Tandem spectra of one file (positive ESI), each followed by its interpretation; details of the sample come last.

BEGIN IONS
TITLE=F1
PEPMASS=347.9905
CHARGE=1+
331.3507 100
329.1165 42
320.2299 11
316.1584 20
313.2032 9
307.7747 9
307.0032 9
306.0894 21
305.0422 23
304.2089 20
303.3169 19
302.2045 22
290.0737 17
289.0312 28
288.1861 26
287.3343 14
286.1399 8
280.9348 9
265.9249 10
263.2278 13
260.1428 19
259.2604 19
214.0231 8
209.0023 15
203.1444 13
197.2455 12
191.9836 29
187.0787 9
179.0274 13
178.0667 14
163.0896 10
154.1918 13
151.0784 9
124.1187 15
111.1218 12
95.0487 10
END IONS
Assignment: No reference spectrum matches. Formula: undetermined. By mass alone: 95.0487 C6H7O+. Retention time: 5054 s.

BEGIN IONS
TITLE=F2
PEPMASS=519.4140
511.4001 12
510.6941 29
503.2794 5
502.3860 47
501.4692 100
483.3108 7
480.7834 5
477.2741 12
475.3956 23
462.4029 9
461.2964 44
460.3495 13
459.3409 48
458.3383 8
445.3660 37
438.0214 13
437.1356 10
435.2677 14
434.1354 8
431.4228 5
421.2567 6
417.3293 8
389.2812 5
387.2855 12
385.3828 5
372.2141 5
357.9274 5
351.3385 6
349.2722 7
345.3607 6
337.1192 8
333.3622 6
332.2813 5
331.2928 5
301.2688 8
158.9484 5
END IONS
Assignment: Tentative composition C31H55N2O4+. Retention time: 5403 s.

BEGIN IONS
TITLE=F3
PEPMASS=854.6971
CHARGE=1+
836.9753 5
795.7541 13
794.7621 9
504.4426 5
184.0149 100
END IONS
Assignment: Tentative composition C50H97NO7P+. Retention time: 4062 s.
Annotated peaks: 184.0149 C7H7NO3P+

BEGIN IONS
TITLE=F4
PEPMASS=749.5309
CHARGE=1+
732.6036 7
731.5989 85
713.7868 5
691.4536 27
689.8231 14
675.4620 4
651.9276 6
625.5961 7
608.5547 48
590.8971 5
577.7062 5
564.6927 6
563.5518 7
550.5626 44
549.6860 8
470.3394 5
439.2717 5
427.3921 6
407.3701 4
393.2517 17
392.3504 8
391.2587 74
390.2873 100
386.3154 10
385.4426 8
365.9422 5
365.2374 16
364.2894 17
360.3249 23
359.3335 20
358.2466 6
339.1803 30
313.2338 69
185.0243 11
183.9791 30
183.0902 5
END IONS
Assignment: Tentative composition C40H78O10P+. This ion alone may not settle the call. Retention time: 2789 s.

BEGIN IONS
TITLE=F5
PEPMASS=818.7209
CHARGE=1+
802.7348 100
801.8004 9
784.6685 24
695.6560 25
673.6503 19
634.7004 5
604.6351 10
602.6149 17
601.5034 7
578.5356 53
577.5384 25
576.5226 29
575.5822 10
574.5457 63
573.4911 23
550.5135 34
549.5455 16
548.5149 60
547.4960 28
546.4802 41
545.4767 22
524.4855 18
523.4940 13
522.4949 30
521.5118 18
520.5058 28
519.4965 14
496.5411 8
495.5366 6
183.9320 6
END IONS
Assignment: Tentative composition C51H96NO6+. Retention time: 4141 s.

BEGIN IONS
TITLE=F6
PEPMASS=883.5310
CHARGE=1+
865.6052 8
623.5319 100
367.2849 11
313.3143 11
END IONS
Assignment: A weak lead: PI 38:6, C47H79O13P, [M+H]+. This ion alone may not settle the call. Retention time: 2560 s.
Annotated peaks: 367.2849 C22H39O4+

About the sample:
Organism or sample type: Homo sapiens
Acquired on: LTQ Orbitrap Velos
Sample metadata: time: 12 hours; treatment: MERS-CoV delta16 mutant infection; method: lipidomics, positive mode; material: Calu-3 2B4 cells
Dataset: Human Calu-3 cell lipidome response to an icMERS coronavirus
